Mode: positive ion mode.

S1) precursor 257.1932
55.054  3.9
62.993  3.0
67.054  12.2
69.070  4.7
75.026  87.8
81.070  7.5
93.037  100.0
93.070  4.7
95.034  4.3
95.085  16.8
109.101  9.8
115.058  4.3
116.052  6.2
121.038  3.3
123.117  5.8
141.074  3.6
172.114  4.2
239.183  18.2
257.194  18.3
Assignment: Likely aluminium adduct ion: AlC13H28NO2+. tR 6.4 min. CE 35.

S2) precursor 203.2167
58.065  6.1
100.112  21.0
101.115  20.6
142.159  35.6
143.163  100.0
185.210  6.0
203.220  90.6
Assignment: No annotation. tR 6.1 min. CE 35.

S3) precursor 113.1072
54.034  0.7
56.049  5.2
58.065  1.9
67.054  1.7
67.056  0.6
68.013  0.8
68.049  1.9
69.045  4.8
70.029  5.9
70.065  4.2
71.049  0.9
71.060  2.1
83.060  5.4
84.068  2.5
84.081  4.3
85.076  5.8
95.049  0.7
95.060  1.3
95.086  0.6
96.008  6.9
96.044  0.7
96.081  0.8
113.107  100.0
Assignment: Composition C6H13N2+; not identified further. The spectrum may be mixed. tR 6.2 min. CE 35.
Peak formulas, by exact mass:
54.034 C3H4N+
56.049 C3H6N+
58.065 C3H8N+
67.054 C5H7+
68.049 C4H6N+
69.045 C3H5N2+
70.065 C4H8N+
71.060 C3H7N2+
83.060 C4H7N2+
84.081 C5H10N+
85.076 C4H9N2+
96.081 C6H10N+
113.107 C6H13N2+ (precursor)

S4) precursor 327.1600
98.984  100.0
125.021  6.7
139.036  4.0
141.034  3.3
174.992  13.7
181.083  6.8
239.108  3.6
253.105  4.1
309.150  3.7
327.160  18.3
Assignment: Ranked ion formulas (unconfirmed): C15H28NaO4S+ 0.11. The spectrum may be mixed. tR 6.8 min. CE 35.

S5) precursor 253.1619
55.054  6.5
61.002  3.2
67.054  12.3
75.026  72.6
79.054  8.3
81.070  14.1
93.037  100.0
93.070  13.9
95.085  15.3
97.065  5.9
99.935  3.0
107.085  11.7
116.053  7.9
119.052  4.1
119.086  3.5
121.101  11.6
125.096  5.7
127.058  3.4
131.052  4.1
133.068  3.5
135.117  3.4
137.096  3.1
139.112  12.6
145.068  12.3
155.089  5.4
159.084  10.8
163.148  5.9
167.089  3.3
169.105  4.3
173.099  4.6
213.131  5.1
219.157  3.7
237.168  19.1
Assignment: Ranked ion formulas (unconfirmed): C15H25OS+ 0.76. Assuming C15H25OS+: main product ions: 213.131 C12H21OS+, 173.099 C9H17OS+, 169.105 C10H17S+, 163.148 C12H19+, 159.084 C8H15OS+, 155.089 C9H15S+, 145.068 C7H13OS+, 139.112 C9H15O+, 131.052 C6H11OS+, 125.096 C8H13O+, 121.101 C9H13+, 119.052 C5H11OS+, 107.085 C8H11+, 97.065 C6H9O+, 95.085 C7H11+, 93.070 C7H9+, 93.037 C3H9OS+, 81.070 C6H9+, 79.054 C6H7+, 75.026 C3H7S+, 67.054 C5H7+, 55.054 C4H7+. tR 6.4 min. CE 35.

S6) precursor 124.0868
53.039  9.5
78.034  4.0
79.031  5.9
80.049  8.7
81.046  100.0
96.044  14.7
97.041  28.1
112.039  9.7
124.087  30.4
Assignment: Likely formula C6H9N3 ([M+H]+, ion C6H10N3+). The spectrum may be mixed. tR 6.2 min. CE 35.

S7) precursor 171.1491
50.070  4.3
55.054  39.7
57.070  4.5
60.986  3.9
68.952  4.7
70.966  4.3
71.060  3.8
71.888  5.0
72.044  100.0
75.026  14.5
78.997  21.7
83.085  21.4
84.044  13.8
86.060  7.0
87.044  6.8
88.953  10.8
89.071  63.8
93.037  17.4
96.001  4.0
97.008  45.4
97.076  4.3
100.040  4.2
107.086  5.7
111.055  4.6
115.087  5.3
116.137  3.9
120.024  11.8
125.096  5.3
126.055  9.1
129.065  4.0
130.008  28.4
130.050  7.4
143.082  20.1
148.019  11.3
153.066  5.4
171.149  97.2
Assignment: Likely formula C9H18N2O ([M+H]+, ion C9H19N2O+). A better scan would help confirm this. tR 6.3 min. CE 35.
Structure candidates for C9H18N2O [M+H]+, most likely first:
0.17 3-Cyclohexyl-1,1-dimethylurea, CN(C)C(=O)NC1CCCCC1
0.83 none of these
Peak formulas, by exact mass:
55.054 C4H7+
57.070 C4H9+
72.044 C3H6NO+
83.085 C6H11+
84.044 C4H6NO+
86.060 C4H8NO+
89.071 C3H9N2O+
97.076 C5H9N2+
107.086 C8H11+
115.087 C5H11N2O+
125.096 C8H13O+
171.149 C9H19N2O+ (precursor)

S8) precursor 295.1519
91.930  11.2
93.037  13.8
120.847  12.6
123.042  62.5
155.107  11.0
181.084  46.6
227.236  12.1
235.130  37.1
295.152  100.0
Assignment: Likely formula C14H24O5 ([M+Na]+, ion C14H24NaO5+). tR 6.3 min. CE 35.
Peak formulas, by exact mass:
123.042 C5H8NaO2+
155.107 C9H15O2+
181.084 C8H14NaO3+
235.130 C12H20NaO3+
295.152 C14H24NaO5+ (precursor)

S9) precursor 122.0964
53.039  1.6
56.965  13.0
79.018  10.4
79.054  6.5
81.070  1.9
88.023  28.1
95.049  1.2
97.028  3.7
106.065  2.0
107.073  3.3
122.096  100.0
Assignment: Likely formula C8H11N ([M+H]+, ion C8H12N+). tR 6.6 min. CE 35.

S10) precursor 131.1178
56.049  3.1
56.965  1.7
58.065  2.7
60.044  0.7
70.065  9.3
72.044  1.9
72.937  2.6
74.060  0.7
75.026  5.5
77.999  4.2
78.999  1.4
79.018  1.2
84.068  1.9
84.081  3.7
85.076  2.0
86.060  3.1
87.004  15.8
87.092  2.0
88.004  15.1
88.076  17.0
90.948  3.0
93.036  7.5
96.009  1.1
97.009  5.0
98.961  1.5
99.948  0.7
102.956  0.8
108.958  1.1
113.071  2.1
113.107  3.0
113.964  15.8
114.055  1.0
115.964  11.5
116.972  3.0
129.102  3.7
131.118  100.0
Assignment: Composition C6H15N2O+; not identified further. Possibly formed in the source. tR 6.4 min. CE 35.

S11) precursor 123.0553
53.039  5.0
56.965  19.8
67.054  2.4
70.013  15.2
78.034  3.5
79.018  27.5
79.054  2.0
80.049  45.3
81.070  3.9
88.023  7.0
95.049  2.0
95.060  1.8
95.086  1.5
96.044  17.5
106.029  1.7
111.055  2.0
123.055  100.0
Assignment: [M+H]+ of C6H6N2O, probably Nicotinamide, NC(=O)c1cccnc1. Class: Pyridines and derivatives. tR 6.7 min. CE 35.
Structure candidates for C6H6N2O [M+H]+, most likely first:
0.87 Nicotinamide, NC(=O)c1cccnc1
0.13 none of these
Peak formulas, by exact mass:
53.039 C4H5+
67.054 C5H7+
78.034 C5H4N+
79.018 C5H3O+
80.049 C5H6N+
96.044 C5H6NO+
123.055 C6H7N2O+ (precursor)

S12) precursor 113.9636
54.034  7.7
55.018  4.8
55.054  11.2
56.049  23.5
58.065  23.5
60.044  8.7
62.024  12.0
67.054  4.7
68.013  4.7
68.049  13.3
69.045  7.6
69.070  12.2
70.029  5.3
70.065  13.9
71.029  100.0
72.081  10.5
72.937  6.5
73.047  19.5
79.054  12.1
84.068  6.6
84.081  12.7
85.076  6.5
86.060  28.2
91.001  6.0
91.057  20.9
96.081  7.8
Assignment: No confident match or formula. The spectrum may be mixed. tR 6.6 min. CE 35.

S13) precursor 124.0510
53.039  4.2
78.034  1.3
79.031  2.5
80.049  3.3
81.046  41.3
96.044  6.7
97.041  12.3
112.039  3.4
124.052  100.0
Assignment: Fragments with one fitting formula: 96.044 C5H6NO+, 80.049 C5H6N+, 53.039 C4H5+. tR 6.1 min. CE 35.

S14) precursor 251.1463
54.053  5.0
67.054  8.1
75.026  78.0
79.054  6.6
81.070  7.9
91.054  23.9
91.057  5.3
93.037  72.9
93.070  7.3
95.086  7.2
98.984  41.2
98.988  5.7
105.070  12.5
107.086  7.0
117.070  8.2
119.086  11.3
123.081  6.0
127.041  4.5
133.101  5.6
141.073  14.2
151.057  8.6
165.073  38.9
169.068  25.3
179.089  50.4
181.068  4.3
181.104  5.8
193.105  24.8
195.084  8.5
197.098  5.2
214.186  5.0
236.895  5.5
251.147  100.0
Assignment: Ranked ion formulas (unconfirmed): C15H23OS+ 0.88. Assuming C15H23OS+: main product ions: 195.084 C11H15OS+, 193.105 C12H17S+, 181.104 C11H17S+, 181.068 C10H13OS+, 179.089 C11H15S+, 169.068 C9H13OS+, 165.073 C10H13S+, 151.057 C9H11S+, 141.073 C8H13S+, 133.101 C10H13+, 123.081 C8H11O+, 119.086 C9H11+, 117.070 C9H9+, 107.086 C8H11+, 105.070 C8H9+, 95.086 C7H11+, 93.070 C7H9+, 93.037 C3H9OS+, 91.057 C4H11S+, 91.054 C7H7+, 81.070 C6H9+, 79.054 C6H7+, 75.026 C3H7S+, 67.054 C5H7+. Mass differences fit C4H8 to 195.084. tR 6.8 min. CE 35.

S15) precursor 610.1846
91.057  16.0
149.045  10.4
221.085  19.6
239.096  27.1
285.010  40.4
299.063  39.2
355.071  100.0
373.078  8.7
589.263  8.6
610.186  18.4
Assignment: Reads as siloxane background ion. tR 6.5 min. CE 35.

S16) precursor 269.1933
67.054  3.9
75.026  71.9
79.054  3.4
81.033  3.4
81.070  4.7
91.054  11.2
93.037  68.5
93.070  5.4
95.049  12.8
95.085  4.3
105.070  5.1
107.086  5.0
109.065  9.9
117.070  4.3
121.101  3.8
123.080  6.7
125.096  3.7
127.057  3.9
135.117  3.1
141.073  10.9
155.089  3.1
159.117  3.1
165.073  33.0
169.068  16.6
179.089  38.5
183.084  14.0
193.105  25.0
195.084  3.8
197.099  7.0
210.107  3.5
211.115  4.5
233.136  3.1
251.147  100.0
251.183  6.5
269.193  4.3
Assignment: Fragments with one fitting formula: 123.080 C8H11O+, 109.065 C7H9O+, 107.086 C8H11+, 95.049 C6H7O+, 93.070 C7H9+. The spectrum may be mixed. tR 6.7 min. CE 35.

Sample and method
Source: Homo sapiens
Instrument: Thermo Orbitrap Fusion Lumos Tribrid
Sample: material: pre-infusion CD19 CAR-T cells; clinical group: leukemia; method: reversed-phase positive mode; outcome: Long term responders; sample source: CAR-T cells
Project: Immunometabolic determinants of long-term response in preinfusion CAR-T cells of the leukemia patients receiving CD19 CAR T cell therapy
